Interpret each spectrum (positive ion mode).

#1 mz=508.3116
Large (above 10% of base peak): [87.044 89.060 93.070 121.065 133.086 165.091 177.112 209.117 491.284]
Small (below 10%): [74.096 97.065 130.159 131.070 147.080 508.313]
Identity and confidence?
[M+NH4]+ of C24H42O10, probably OCCOCCOCCOCCOCCOCCOCCOCCOCCOc1ccccc1. Class: Phenol ethers. Estimated probability 0.76. Observed at 5.0 min.
Ranked candidates for C24H42O10 [M+NH4]+: OCCOCCOCCOCCOCCOCCOCCOCCOCCOc1ccccc1: 76% | not listed: 24%
Fragment ions: m/z 508.313 C24H46NO10+ precursor | m/z 491.284 C24H43O10+ (NH3 lost) | m/z 209.117 C12H17O3+ (piece *CCOCCOCCOc1ccccc1) | m/z 177.112 C8H17O4+ (piece *CCOCCOCCOCCO) | m/z 165.091 C10H13O2+ (piece *CCOCCOc1ccccc1) | m/z 147.080 C10H11O+ | m/z 131.070 C6H11O3+ | m/z 121.065 C8H9O+ (piece *CCOc1ccccc1) | m/z 97.065 C6H9O+ | m/z 93.070 C7H9+ | m/z 89.060 C4H9O2+ (piece *CCOCCO) | m/z 87.044 C4H7O2+

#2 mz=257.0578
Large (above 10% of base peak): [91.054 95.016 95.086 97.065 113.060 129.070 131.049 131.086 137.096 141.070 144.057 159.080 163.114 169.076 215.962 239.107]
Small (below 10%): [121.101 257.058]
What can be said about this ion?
Neutral losses: H3PO4 to 159.080. Low-mass fragments fit 131.086 C10H11+, 129.070 C10H9+, 121.101 C9H13+, 95.086 C7H11+, 91.054 C7H7+. Tentative formulas, best first: C11H14O5P+ 0.27. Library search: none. Observed at 5.3 min.

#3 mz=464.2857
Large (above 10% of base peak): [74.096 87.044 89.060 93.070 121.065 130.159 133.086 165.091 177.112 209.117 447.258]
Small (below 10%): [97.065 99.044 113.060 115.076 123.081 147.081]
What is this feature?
[M+NH4]+ of C22H38O9; best candidate, uncertain: OCCOCCOCCOCCOCCOCCOCCOCCOc1ccccc1. Class: Phenol ethers. Estimated probability 0.66. Observed at 5.0 min.
Ranked candidates for C22H38O9 [M+NH4]+: OCCOCCOCCOCCOCCOCCOCCOCCOc1ccccc1: 66% | not listed: 34%
Fragment ions: m/z 447.258 C22H39O9+ (NH3 lost) | m/z 209.117 C12H17O3+ | m/z 177.112 C8H17O4+ | m/z 165.091 C10H13O2+ | m/z 147.081 C10H11O+ | m/z 123.081 C8H11O+ | m/z 121.065 C8H9O+ | m/z 115.076 C6H11O2+ | m/z 113.060 C6H9O2+ | m/z 99.044 C5H7O2+ | m/z 97.065 C6H9O+ | m/z 93.070 C7H9+ | m/z 89.060 C4H9O2+ | m/z 87.044 C4H7O2+

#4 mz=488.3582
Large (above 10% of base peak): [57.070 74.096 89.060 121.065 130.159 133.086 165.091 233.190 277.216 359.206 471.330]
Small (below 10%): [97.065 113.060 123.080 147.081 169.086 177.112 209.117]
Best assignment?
Best ion formula, uncertain: C26H50NO7+. Estimated probability 0.90. Observed at 5.3 min.
Fragment ions: m/z 471.330 C26H47O7+ (NH3 lost) | m/z 359.206 C18H31O7+ | m/z 233.190 C16H25O+ | m/z 209.117 C12H17O3+ | m/z 169.086 C9H13O3+ | m/z 165.091 C10H13O2+ | m/z 147.081 C10H11O+ | m/z 123.080 C8H11O+ | m/z 121.065 C8H9O+ | m/z 113.060 C6H9O2+ | m/z 97.065 C6H9O+ | m/z 57.070 C4H9+

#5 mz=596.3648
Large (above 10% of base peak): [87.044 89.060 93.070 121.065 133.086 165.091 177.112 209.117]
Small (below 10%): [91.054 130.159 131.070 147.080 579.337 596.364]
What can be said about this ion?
[M+NH4]+ of C28H50O12, probably OCCOCCOCCOCCOCCOCCOCCOCCOCCOCCOCCOc1ccccc1. Class: Phenol ethers. Estimated probability 0.77. Observed at 5.1 min.
Ranked candidates for C28H50O12 [M+NH4]+: OCCOCCOCCOCCOCCOCCOCCOCCOCCOCCOCCOc1ccccc1: 77% | not listed: 23%
Fragment ions: m/z 596.364 C28H54NO12+ precursor | m/z 579.337 C28H51O12+ (NH3 lost) | m/z 209.117 C12H17O3+ (piece *CCOCCOCCOc1ccccc1) | m/z 177.112 C8H17O4+ (piece *CCOCCOCCOCCO) | m/z 165.091 C10H13O2+ (piece *CCOCCOc1ccccc1) | m/z 147.080 C10H11O+ | m/z 131.070 C6H11O3+ | m/z 121.065 C8H9O+ (piece *CCOc1ccccc1) | m/z 93.070 C7H9+ | m/z 91.054 C7H7+ | m/z 89.060 C4H9O2+ (piece *CCOCCO) | m/z 87.044 C4H7O2+

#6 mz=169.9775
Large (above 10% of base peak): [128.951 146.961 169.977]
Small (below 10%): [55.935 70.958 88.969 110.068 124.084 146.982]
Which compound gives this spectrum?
Likely inorganic or metal-containing ion. Estimated probability 0.80. Observed at 5.2 min.

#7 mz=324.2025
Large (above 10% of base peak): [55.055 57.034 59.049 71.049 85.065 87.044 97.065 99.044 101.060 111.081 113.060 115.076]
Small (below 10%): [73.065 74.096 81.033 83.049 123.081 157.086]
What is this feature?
[M+NH4]+ of C14H26O7; a weak lead is C(COCCOCC1CO1)OCCOCCOCC1CO1 or something close to it. Estimated probability 0.50. Observed at 5.0 min.
Ranked candidates for C14H26O7 [M+NH4]+: C(COCCOCC1CO1)OCCOCCOCC1CO1: 10% | COCOC(C1COC(C)(C)O1)C1OC(C)(C)OC1CO: 3% | not listed: 87%
Fragment ions: m/z 157.086 C8H13O3+ | m/z 123.081 C8H11O+ | m/z 115.076 C6H11O2+ | m/z 113.060 C6H9O2+ | m/z 111.081 C7H11O+ | m/z 101.060 C5H9O2+ | m/z 99.044 C5H7O2+ | m/z 97.065 C6H9O+ | m/z 87.044 C4H7O2+ | m/z 85.065 C5H9O+ | m/z 83.049 C5H7O+ | m/z 81.033 C5H5O+ | m/z 73.065 C4H9O+ | m/z 71.049 C4H7O+ | m/z 59.049 C3H7O+ | m/z 57.034 C3H5O+ | m/z 55.055 C4H7+

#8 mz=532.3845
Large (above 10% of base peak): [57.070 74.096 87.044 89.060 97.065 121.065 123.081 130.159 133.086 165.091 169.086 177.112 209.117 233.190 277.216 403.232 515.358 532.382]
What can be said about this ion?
Best ion formula, uncertain: C28H54NO8+. Estimated probability 0.83. Observed at 5.0 min.
Fragment ions: m/z 532.382 C28H54NO8+ precursor | m/z 515.358 C28H51O8+ (NH3 lost) | m/z 403.232 C20H35O8+ | m/z 277.216 C18H29O2+ | m/z 233.190 C16H25O+ | m/z 209.117 C12H17O3+ | m/z 169.086 C9H13O3+ | m/z 165.091 C10H13O2+ | m/z 123.081 C8H11O+ | m/z 121.065 C8H9O+ | m/z 97.065 C6H9O+ | m/z 87.044 C4H7O2+ | m/z 57.070 C4H9+

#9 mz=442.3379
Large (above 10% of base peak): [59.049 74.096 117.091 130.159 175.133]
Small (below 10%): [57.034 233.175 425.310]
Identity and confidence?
[M+NH4]+ of C21H44O8, probably PPG (7), CC(O)COC(C)COC(C)COC(C)COC(C)COC(C)COC(C)CO. Class: Organooxygen compounds. Estimated probability 0.85. Observed at 5.2 min.
Ranked candidates for C21H44O8 [M+NH4]+: PPG (7), CC(O)COC(C)COC(C)COC(C)COC(C)COC(C)COC(C)CO: 85% | CC(O)COCC(C)OCC(C)OCC(C)OCC(C)OCC(C)OCC(C)O: 3% | not listed: 12%
Fragment ions: m/z 425.310 C21H45O8+ (NH3 lost) | m/z 233.175 C12H25O4+ | m/z 175.133 C9H19O3+ | m/z 117.091 C6H13O2+ | m/z 59.049 C3H7O+ | m/z 57.034 C3H5O+

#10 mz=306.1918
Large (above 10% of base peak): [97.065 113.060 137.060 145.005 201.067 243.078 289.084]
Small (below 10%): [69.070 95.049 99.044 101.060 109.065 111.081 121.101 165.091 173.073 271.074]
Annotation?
C14H28NO6+; most likely C14H24O6 as [M+NH4]+. No structure assigned. Much of the strong signal is not assigned to this ion. Observed at 4.9 min.

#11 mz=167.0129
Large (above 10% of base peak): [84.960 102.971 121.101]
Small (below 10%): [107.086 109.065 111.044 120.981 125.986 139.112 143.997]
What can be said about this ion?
Likely inorganic or metal-containing ion. Estimated probability 0.80. Observed at 5.0 min.

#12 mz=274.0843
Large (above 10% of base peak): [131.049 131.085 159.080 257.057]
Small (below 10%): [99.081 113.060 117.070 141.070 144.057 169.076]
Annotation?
Best ion formula, uncertain: C11H17NO5P+. Estimated probability 0.63. Observed at 5.3 min.
Fragment ions: m/z 257.057 C11H14O5P+ (NH3 lost) | m/z 141.070 C11H9+ | m/z 131.085 C10H11+ | m/z 131.049 C9H7O+ | m/z 117.070 C9H9+ | m/z 113.060 C6H9O2+ | m/z 99.081 C6H11O+

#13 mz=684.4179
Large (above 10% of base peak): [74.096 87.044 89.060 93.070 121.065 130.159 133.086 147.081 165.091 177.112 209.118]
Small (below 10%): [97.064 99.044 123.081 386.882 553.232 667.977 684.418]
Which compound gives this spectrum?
[M+NH4]+ of C32H58O14; best candidate, uncertain: OCCOCCOCCOCCOCCOCCOCCOCCOCCOCCOCCOCCOCCOc1ccccc1. Class: Phenol ethers. Estimated probability 0.58. Observed at 5.2 min.
Ranked candidates for C32H58O14 [M+NH4]+: OCCOCCOCCOCCOCCOCCOCCOCCOCCOCCOCCOCCOCCOc1ccccc1: 58% | not listed: 42%
Fragment ions: m/z 684.418 C32H62NO14+ precursor | m/z 209.118 C12H17O3+ | m/z 177.112 C8H17O4+ | m/z 165.091 C10H13O2+ | m/z 147.081 C10H11O+ | m/z 123.081 C8H11O+ | m/z 121.065 C8H9O+ | m/z 99.044 C5H7O2+ | m/z 97.064 C6H9O+ | m/z 93.070 C7H9+ | m/z 89.060 C4H9O2+ | m/z 87.044 C4H7O2+

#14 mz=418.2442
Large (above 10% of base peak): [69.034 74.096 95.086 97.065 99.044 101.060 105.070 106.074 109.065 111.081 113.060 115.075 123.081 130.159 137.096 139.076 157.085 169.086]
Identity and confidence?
Best ion formula, uncertain: C20H36NO8+. Estimated probability 0.80. Observed at 5.0 min.
Fragment ions: m/z 169.086 C9H13O3+ | m/z 157.085 C8H13O3+ | m/z 139.076 C8H11O2+ | m/z 137.096 C9H13O+ | m/z 123.081 C8H11O+ | m/z 115.075 C6H11O2+ | m/z 113.060 C6H9O2+ | m/z 111.081 C7H11O+ | m/z 109.065 C7H9O+ | m/z 105.070 C8H9+ | m/z 101.060 C5H9O2+ | m/z 99.044 C5H7O2+ | m/z 97.065 C6H9O+ | m/z 95.086 C7H11+ | m/z 69.034 C4H5O+

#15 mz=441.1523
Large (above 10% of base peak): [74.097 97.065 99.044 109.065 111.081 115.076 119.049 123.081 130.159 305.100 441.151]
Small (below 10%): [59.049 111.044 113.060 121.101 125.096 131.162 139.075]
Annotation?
C22H26NaO8+; most likely C22H26O8 as [M+Na]+. No structure assigned. Estimated probability 0.78. Observed at 5.3 min.
Fragment ions: m/z 441.151 C22H26NaO8+ precursor | m/z 305.100 C14H18NaO6+ | m/z 139.075 C8H11O2+ | m/z 125.096 C8H13O+ | m/z 123.081 C8H11O+ | m/z 121.101 C9H13+ | m/z 119.049 C8H7O+ | m/z 115.076 C6H11O2+ | m/z 113.060 C6H9O2+ | m/z 111.081 C7H11O+ | m/z 111.044 C6H7O2+ | m/z 109.065 C7H9O+ | m/z 99.044 C5H7O2+ | m/z 97.065 C6H9O+ | m/z 59.049 C3H7O+

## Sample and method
Organism listed for the study: Cyanobacteria
Instrument: Q Exactive
Preparation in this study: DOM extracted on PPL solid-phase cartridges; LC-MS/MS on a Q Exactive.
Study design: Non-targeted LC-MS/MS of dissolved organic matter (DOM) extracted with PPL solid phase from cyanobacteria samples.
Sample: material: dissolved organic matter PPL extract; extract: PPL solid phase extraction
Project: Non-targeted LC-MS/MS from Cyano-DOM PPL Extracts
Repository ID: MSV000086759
